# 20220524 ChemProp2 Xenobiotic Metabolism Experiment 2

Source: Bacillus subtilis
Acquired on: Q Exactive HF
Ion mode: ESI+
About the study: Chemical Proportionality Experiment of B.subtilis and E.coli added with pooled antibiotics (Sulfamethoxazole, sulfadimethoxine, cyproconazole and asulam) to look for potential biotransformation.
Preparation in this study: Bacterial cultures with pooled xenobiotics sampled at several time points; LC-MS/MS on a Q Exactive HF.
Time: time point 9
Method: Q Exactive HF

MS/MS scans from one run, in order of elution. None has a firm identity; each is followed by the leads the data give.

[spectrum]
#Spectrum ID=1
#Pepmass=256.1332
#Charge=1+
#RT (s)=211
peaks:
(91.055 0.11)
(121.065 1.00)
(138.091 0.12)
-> Tentatively N-[2-(4-hydroxyphenyl)ethyl]-2-phenylacetamide, O=C(Cc1ccccc1)NCCc1ccc(O)cc1 (C16H17NO2, [M+H]+).
Annotated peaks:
  91.055 C7H7+
  121.065 C8H9O+
  138.091 C8H12NO+
Candidates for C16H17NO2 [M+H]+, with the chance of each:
  N-[2-(4-hydroxyphenyl)ethyl]-2-phenylacetamide, O=C(Cc1ccccc1)NCCc1ccc(O)cc1: 68%
  something else: 32%

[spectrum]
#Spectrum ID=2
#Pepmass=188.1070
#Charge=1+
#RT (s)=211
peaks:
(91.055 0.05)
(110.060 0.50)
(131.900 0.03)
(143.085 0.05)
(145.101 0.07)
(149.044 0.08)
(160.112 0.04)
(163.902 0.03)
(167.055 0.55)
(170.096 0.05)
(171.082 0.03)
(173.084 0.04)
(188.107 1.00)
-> Composition C12H14NO+; not identified further. A better scan would help confirm this.

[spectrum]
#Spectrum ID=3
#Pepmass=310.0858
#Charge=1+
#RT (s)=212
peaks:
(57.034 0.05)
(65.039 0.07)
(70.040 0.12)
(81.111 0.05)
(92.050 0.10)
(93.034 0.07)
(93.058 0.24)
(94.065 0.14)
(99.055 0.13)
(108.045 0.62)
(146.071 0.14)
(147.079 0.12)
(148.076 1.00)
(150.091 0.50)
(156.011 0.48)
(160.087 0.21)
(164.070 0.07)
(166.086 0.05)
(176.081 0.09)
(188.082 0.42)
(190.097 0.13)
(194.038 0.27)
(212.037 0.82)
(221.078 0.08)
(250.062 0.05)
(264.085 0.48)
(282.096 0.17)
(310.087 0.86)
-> Tentatively CCC(=O)Nc1ccc(S(=O)(=O)Nc2cc(C)on2)cc1 (C13H15N3O4S, [M+H]+). Likely class: Benzene and substituted derivatives.
Annotated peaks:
  57.034 C3H5O+
  65.039 C5H5+
  92.050 C6H6N+
  93.034 C6H5O+
  93.058 C6H7N+•
  94.065 C6H8N+
  99.055 C4H7N2O+
  108.045 C6H6NO+
  146.071 C8H8N3+
  147.079 C8H9N3+•
  148.076 C9H10NO+
  150.091 C9H12NO+
  156.011 C6H6NO2S+
  160.087 C9H10N3+
  164.070 C9H10NO2+
  166.086 C9H12NO2+
  176.081 C9H10N3O+
  188.082 C10H10N3O+
  190.097 C10H12N3O+
  194.038 C8H8N3OS+
  212.037 C9H10NO3S+ loss of C4H6N2O
  310.087 C13H16N3O4S+ precursor
Candidates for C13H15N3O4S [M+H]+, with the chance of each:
  CCC(=O)Nc1ccc(S(=O)(=O)Nc2cc(C)on2)cc1: 69%
  something else: 31%

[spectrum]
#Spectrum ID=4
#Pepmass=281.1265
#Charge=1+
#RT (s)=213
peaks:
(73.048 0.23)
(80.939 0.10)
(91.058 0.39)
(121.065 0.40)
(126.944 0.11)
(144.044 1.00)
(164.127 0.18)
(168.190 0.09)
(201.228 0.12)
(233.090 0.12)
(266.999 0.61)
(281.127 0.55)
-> Low-mass fragments fit 144.044 C9H6NO+, 121.065 C8H9O+.

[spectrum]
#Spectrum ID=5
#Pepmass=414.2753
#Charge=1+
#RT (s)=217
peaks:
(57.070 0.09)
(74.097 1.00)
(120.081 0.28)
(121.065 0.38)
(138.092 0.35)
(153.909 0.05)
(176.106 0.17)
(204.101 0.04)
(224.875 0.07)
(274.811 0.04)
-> Low-mass fragments fit 138.092 C8H12NO+, 121.065 C8H9O+, 120.081 C8H10N+. Possible markers: 120.081 (phenylalanine immonium).

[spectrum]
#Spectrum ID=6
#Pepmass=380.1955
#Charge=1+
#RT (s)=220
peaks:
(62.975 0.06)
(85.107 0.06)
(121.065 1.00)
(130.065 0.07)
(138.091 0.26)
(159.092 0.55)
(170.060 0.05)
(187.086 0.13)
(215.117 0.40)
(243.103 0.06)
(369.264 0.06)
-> Low-mass fragments fit 159.092 C10H11N2+, 138.091 C8H12NO+, 130.065 C9H8N+, 121.065 C8H9O+. Possible markers: 159.092 (tryptophan immonium).

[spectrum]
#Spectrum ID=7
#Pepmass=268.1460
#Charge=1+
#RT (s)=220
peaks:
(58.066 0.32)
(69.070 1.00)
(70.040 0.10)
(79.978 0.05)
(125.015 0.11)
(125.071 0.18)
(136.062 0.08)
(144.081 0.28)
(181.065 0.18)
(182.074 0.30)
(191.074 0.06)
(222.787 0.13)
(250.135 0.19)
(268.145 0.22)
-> Mass differences fit H2O to 250.135. Low-mass fragments fit 144.081 C10H10N+, 125.071 C6H9N2O+, 70.040 C2H4N3+.

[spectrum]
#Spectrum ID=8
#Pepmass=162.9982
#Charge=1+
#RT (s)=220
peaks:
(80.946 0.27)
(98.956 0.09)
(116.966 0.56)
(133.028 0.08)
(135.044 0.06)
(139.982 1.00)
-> Reads as inorganic or metal-containing ion.
